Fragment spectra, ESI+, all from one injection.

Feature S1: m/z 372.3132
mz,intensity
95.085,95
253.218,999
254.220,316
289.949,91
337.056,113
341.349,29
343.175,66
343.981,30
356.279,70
Ion formula probably C21H42NO4+. RT 5.2 min.
Assigned peaks: 95.085 = C7H11+; 253.218 = C16H29O2+; 356.279 = C20H38NO4+
Ranked candidates for C21H42NO4 [M]+: CCCCCCCCCCCC(CC(=O)OCC[N+](C)(C)C)OC(C)=O (in silico) 0.10; CCCCC=CCCCCCCCC(=O)OCC[N+](C)(CCO)CCO (in silico) 0.03; something else 0.87

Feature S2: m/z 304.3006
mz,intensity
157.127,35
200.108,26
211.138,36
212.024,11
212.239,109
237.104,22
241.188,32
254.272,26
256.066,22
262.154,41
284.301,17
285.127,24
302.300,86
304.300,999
Ion formula probably C21H38N+. RT 5.6 min.

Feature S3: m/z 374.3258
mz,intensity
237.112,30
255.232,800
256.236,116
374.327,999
Tentatively bis(2-hydroxyethyl)-methyl-(2-tetradecanoyloxyethyl)azanium, CCCCCCCCCCCCCC(=O)OCC[N+](C)(CCO)CCO or a related isomer (C21H44NO4, [M]+). RT 5.5 min.
Assigned peaks: 255.232 = C16H31O2+; 374.327 = C21H44NO4+ (precursor)
Ranked candidates for C21H44NO4 [M]+: bis(2-hydroxyethyl)-methyl-(2-tetradecanoyloxyethyl)azanium, CCCCCCCCCCCCCC(=O)OCC[N+](C)(CCO)CCO 0.57; something else 0.43

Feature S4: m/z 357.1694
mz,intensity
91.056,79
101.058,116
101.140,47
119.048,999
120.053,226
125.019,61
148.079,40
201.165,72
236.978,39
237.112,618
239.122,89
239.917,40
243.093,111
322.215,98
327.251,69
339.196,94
Ion formula probably C21H25O5+. This scan alone may not settle the call. Some main peaks are unassigned, so the spectrum may be mixed. RT 5.5 min.

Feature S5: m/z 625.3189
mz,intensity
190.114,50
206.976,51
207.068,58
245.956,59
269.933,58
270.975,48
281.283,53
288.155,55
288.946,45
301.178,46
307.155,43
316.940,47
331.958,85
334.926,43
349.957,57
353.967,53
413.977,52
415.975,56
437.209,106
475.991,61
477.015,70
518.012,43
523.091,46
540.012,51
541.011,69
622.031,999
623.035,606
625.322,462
Ion formula probably C30H50NaO12+. This scan alone may not settle the call. Some main peaks are unassigned, so the spectrum may be mixed. RT 5.3 min.

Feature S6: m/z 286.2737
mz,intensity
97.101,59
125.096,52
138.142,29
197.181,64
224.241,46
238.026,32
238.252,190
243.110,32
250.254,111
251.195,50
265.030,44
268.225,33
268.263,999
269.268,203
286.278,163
Tentatively 1-aminoheptadec-3-ene-1,2-diol, CCCCCCCCCCCCCC=CC(O)C(N)O or a related isomer (C17H35NO2, [M+H]+). RT 5.2 min.
Assigned peaks: 97.101 = C7H13+; 125.096 = C8H13O+; 238.252 = C16H32N+; 250.254 = C17H32N+; 268.263 = C17H34NO+

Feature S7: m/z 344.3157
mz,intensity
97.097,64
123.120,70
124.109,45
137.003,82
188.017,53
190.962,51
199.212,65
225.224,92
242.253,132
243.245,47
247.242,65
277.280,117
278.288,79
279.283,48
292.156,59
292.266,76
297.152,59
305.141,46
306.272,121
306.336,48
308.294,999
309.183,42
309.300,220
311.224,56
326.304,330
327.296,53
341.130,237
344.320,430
C20H42NO3+; most likely C20H41NO3 as [M+H]+. No structure assigned. RT 5.4 min.
Assigned peaks: 247.242 = C18H31+; 308.294 = C20H38NO+; 326.304 = C20H40NO2+

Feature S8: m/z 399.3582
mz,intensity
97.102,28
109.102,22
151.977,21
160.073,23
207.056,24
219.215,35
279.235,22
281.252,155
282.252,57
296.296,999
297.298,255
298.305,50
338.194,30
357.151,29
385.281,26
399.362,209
Likely pendecamaine, CCCCCCCCCCCCCCCC(=O)NCCC[N+](C)(C)CC(=O)[O-] or a close isomer (C23H46N2O3, [M+H]+). This scan alone may not settle the call. RT 5.8 min.
Assigned peaks: 296.296 = C19H38NO+; 399.362 = C23H47N2O3+ (precursor)
Ranked candidates for C23H46N2O3 [M+H]+: pendecamaine, CCCCCCCCCCCCCCCC(=O)NCCC[N+](C)(C)CC(=O)[O-] 0.76; something else 0.24

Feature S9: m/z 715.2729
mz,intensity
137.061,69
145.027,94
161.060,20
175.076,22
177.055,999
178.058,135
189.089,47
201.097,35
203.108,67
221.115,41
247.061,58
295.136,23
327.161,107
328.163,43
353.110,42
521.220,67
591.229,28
Ion formula probably C40H43O12+. This scan alone may not settle the call. RT 5.3 min.
Assigned peaks: 177.055 = C10H9O3+; 247.061 = C13H11O5+; 327.161 = C20H23O4+; 353.110 = C13H21O11+; 521.220 = C30H33O8+
Ranked candidates for C40H42O12 [M+H]+: COc1cc(C=CC(=O)OCC(Cc2ccc(O)c(OC)c2)C(COC(=O)C=Cc2ccc(O)c(OC)c2)Cc2ccc(O)c(OC)c2)ccc1O 0.28; COc1ccc(C=CC(=O)OCC(Cc2ccc(O)c(OC)c2)C(COC(=O)C=Cc2ccc(O)c(OC)c2)Cc2ccc(O)c(OC)c2)cc1O 0.06; COc1cc(C=CC(=O)Oc2ccc(CC(CO)C(CO)Cc3ccc(OC(=O)C=Cc4ccc(O)c(OC)c4)c(OC)c3)cc2OC)ccc1O 0.03; something else 0.63

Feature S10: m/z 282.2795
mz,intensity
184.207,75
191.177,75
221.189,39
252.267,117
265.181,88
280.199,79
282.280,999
Ion formula probably C18H36NO+. RT 5.5 min.

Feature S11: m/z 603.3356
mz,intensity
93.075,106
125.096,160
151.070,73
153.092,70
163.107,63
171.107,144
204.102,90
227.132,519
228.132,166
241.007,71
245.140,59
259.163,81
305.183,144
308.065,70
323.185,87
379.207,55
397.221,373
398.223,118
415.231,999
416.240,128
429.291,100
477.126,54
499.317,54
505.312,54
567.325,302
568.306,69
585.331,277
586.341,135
Ion formula probably C30H51O12+. This scan alone may not settle the call. RT 5.3 min.
Assigned peaks: 125.096 = C8H13O+; 153.092 = C9H13O2+; 323.185 = C18H27O5+; 397.221 = C21H33O7+; 415.231 = C21H35O8+; 416.240 = C21H36O8+•; 505.312 = C29H45O7+; 585.331 = C30H49O11+

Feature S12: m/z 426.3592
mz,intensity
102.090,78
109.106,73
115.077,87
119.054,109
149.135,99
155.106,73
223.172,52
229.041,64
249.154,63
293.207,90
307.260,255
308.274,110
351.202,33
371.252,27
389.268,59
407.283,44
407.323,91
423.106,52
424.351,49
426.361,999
Ion formula probably C25H48NO4+. This scan alone may not settle the call. RT 5.8 min.

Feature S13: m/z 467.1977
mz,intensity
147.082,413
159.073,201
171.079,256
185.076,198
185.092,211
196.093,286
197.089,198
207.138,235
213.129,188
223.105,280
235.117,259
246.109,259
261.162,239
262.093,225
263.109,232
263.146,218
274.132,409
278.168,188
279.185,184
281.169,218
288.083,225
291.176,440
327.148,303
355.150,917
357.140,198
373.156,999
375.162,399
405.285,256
[M+H]+ of C25H32ClFO5, probably Clobetasol propionate, CCC(=O)OC1(C(=O)CCl)C(C)CC2C3CCC4=CC(=O)C=CC4(C)C3(F)C(O)CC21C. Likely class: Steroids and steroid derivatives. RT 5.6 min.
Assigned peaks: 147.082 = C7H12FO2+; 171.079 = C12H11O+; 185.076 = C13H10F+; 261.162 = C14H26ClO2+; 262.093 = C16H16ClF+•; 263.109 = C15H16FO3+; 263.146 = C16H20FO2+; 291.176 = C18H24FO2+; 327.148 = C21H24ClO+; 357.140 = C22H23ClFO+; 375.162 = C21H24FO5+
Ranked candidates for C25H32ClFO5 [M+H]+: Clobetasol propionate, CCC(=O)OC1(C(=O)CCl)C(C)CC2C3CCC4=CC(=O)C=CC4(C)C3(F)C(O)CC21C 0.70; CCC(=O)OC1(C(=O)CCl)C(C)CC2C3C(F)CC4=CC(=O)C=CC4(C)C3C(O)CC21C 0.06; CCC(=O)OC1(C(=O)CCl)C(C)CC2C3CC(F)C4=CC(=O)C=CC4(C)C3C(O)CC21C 0.05; CCC(=O)OC1(C(=O)CCl)C(C)CC2C3CC(F)C4=CC(=O)CCC4(C)C34OC4CC21C 0.05; something else 0.14

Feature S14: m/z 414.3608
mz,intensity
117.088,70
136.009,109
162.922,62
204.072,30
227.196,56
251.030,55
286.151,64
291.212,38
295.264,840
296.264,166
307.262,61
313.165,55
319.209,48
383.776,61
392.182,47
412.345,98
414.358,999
Ion formula probably C24H48NO4+. This scan alone may not settle the call. RT 5.9 min.
Assigned peaks: 295.264 = C19H35O2+; 414.358 = C24H48NO4+ (precursor)

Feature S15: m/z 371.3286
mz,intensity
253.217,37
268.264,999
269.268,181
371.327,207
Ion formula probably C21H43N2O3+. RT 5.3 min.
Assigned peaks: 268.264 = C17H34NO+; 371.327 = C21H43N2O3+ (precursor)

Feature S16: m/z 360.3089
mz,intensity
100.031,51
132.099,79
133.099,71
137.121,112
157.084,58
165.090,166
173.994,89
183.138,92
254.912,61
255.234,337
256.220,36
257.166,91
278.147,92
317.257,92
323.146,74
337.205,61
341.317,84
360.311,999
Ion formula probably C20H42NO4+. This scan alone may not settle the call. RT 5.5 min.

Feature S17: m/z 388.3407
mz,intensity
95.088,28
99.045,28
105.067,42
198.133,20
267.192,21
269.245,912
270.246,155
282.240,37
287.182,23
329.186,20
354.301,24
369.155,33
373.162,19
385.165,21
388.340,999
Ion formula C22H46NO4+; adduct and structure open. This scan alone may not settle the call. Some main peaks are unassigned, so the spectrum may be mixed. RT 5.8 min.

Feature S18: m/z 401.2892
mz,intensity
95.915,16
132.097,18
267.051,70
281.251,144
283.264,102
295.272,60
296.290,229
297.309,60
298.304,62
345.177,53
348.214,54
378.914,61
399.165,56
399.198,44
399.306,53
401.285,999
Ion formula probably C20H42NaO6+. This ion alone may not settle the call. RT 5.9 min.

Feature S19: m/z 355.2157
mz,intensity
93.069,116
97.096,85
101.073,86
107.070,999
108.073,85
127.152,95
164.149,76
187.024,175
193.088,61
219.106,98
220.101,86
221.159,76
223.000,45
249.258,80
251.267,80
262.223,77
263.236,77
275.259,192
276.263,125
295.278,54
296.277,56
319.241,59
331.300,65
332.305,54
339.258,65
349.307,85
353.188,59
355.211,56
Likely 2-(2-dodecoxyethoxy)ethyl hydrogen sulfate, CCCCCCCCCCCCOCCOCCOS(=O)(=O)O or a close isomer (C16H34O6S, [M+H]+). Likely class: Organic sulfuric acids and derivatives. This scan alone may not settle the call. RT 5.9 min.
Assigned peaks: 93.069 = C7H9+; 107.070 = C4H11O3+; 193.088 = C8H17O3S+; 275.259 = C16H35O3+; 355.211 = C16H35O6S+ (precursor)
Ranked candidates for C16H34O6S [M+H]+: 2-(2-dodecoxyethoxy)ethyl hydrogen sulfate, CCCCCCCCCCCCOCCOCCOS(=O)(=O)O 0.71; something else 0.29

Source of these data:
Organism: Homo sapiens
Mass spectrometer: maXis
Preparation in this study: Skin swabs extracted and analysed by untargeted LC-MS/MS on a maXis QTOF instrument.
Material: skin swab
Clinical group: healthy
Project: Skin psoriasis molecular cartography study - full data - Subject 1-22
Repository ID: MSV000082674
